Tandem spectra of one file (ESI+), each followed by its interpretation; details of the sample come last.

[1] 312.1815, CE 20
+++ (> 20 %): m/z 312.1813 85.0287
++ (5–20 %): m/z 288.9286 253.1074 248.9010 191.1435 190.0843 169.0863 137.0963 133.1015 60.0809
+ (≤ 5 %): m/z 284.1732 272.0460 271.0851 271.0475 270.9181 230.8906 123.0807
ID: Assigned ions: 133.1015 C10H13+, 85.0287 C4H5O2+. Tentative composition C16H26NO5+.
Candidates for C16H25NO5 [M+H]+, with the chance of each: C[N+](C)(C)CC(CC(=O)[O-])OC(=O)CCCCCc1cc1=O (in silico), p=10%; not listed, p=90%

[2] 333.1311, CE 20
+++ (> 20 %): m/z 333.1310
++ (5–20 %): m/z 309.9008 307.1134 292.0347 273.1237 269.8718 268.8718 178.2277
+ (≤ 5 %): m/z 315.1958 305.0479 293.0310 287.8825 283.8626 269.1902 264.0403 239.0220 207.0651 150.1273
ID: Composition C16H22NaO6+; not identified further. This scan alone may not settle the call.

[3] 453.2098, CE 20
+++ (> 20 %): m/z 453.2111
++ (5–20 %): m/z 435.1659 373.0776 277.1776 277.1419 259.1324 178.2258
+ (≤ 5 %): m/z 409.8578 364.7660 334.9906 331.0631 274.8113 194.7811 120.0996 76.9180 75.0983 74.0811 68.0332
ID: Tentative composition C18H38KO10+. This ion alone may not settle the call.

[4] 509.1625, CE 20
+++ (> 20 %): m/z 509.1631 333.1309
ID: C22H30NaO12+; most likely C22H30O12 as [M+Na]+. No structure assigned.

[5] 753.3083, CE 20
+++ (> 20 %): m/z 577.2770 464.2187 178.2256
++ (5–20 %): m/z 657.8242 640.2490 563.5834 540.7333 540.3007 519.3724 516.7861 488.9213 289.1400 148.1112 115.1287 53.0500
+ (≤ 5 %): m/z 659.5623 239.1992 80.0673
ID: Formula candidates: C35H49N2O16+ 0.31. Losses from the precursor: C6H8O6 to 577.2770.

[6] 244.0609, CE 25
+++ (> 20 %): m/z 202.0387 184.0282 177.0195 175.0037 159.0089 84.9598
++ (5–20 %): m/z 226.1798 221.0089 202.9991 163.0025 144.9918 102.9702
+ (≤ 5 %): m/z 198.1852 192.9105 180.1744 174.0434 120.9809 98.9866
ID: Probably not a sample metabolite as such: calcium adduct ion, CaC8H13N4ONa+.

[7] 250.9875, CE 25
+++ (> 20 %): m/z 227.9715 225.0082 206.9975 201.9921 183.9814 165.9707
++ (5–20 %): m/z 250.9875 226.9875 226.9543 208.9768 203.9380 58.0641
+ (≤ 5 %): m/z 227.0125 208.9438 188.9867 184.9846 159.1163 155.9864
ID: Reads as inorganic or metal-containing ion.

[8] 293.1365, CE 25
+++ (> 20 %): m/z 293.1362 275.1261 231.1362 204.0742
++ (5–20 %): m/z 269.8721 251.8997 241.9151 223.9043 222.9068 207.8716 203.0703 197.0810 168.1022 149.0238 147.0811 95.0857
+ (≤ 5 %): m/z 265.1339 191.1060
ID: Peaks explained: 275.1261 C14H20NaO4+, 231.1362 C13H20NaO2+, 149.0238 C8H5O3+, 147.0811 C10H11O+. C14H22NaO5+; most likely C14H22O5 as [M+Na]+. No structure assigned.

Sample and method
Source given for the study: Homo sapiens
Title: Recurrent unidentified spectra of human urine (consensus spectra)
